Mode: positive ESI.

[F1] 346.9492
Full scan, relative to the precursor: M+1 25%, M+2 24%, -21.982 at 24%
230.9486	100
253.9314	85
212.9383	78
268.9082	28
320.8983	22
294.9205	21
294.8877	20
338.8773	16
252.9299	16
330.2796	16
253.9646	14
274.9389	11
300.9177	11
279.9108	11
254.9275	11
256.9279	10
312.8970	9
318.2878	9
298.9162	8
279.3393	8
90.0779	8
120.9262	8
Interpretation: Likely inorganic or metal-containing ion. (p = 0.80). It comes off at 12.8 min. CE 35.

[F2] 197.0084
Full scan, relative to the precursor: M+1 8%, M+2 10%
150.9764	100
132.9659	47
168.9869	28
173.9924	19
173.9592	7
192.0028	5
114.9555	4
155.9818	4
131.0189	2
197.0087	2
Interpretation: Likely inorganic or metal-containing ion. (p = 0.80). It comes off at 12.8 min. CE 35.

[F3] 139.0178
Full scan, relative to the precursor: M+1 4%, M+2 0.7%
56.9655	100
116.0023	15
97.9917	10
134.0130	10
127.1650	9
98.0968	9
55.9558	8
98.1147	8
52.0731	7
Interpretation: Probably not a sample metabolite as such: calcium adduct ion, CaC4H7N2O+. This scan alone may not settle the call. (p = 0.91). It comes off at 12.8 min. CE 35.

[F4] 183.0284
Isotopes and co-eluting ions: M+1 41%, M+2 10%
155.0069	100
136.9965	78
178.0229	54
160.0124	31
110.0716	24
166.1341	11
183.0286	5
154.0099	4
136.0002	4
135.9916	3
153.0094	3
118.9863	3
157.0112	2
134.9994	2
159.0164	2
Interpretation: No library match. No formula scored well. It comes off at 12.8 min. CE 35.

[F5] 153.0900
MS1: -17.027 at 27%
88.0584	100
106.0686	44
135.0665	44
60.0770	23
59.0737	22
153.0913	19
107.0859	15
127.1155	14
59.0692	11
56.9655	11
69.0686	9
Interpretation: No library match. No formula scored well. Mass differences fit CH2O2 to 107.0859. By mass alone: 107.0859 C8H11+. It comes off at 12.8 min. CE 35.

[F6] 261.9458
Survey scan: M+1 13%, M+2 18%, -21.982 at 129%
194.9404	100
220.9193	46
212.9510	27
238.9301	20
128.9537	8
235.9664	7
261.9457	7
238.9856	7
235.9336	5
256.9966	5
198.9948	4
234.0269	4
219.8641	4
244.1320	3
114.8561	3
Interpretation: Likely inorganic or metal-containing ion. (p = 0.80). It comes off at 12.9 min. CE 35.

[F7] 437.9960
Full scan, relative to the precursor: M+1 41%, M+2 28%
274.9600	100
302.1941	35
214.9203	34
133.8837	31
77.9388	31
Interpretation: Likely inorganic or metal-containing ion. (p = 0.65). It comes off at 12.9 min. CE 35.

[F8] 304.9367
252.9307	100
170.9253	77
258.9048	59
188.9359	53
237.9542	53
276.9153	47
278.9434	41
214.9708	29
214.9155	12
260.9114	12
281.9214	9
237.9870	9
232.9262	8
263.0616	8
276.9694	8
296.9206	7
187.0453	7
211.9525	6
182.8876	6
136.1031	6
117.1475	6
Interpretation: Likely inorganic or metal-containing ion. (p = 0.80). It comes off at 12.9 min. CE 35.

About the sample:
Instrument: Q Exactive
Material: marine particulate matter on filter
Setting: Puget Sound seawater, 8 m depth, summer
Dose: 90 nM
Method: HILIC positive mode DDA
Treatment: 13C7,15N-labelled homarine
Time: 6 hours
Latitude and longitude as deposited: 48.15 N, 123.01 W
Project: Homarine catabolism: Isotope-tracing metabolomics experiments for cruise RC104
